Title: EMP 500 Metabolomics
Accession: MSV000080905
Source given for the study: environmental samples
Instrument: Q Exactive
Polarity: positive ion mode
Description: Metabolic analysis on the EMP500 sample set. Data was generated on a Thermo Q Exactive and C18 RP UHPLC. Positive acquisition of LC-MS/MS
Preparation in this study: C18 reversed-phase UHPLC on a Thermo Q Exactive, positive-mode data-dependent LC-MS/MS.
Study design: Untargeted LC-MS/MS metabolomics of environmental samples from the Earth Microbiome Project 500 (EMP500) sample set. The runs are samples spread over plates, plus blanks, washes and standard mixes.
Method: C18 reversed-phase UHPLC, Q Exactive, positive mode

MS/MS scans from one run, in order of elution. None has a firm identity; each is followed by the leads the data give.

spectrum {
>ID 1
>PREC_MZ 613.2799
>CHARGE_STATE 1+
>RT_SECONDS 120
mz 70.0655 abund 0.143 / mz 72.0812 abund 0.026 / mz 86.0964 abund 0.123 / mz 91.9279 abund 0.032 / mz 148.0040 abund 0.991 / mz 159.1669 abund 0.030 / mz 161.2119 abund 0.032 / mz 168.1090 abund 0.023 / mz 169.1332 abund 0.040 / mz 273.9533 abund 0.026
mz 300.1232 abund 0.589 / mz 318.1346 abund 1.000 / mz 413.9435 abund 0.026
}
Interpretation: Small ions: 86.0964 C5H12N+, 70.0655 C4H8N+. No formula scored well. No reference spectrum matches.

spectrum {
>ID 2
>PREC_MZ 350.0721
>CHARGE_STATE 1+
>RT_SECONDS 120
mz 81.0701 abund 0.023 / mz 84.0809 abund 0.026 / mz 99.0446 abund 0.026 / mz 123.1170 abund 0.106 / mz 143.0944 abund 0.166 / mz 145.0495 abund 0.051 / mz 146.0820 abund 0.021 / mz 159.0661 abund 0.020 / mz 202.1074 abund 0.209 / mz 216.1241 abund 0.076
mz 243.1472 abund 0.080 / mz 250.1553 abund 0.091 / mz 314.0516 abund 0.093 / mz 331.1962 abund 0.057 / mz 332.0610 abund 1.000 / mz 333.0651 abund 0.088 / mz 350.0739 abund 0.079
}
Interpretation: Precursor loses H2O to 332.0610. Ranked ion formulas (unconfirmed): C12H16NO11+ 0.87. If C12H16NO11+: main product ions: 332.0610 C12H14NO10+, 314.0516 C12H12NO9+, 145.0495 C6H9O4+. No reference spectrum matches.

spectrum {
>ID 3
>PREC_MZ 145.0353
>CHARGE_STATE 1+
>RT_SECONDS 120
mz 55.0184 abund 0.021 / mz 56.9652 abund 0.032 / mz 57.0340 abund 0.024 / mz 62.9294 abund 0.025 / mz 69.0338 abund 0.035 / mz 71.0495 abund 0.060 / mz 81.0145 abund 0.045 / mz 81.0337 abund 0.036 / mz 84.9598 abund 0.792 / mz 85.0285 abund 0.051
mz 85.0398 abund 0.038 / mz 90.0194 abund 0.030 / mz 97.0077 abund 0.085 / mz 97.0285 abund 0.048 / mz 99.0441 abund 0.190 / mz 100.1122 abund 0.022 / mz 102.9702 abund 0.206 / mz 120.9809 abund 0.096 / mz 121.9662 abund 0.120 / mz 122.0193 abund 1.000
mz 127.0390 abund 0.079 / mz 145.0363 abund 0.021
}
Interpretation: Small ions: 99.0441 C5H7O2+, 85.0285 C4H5O2+. No formula scored well. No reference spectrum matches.
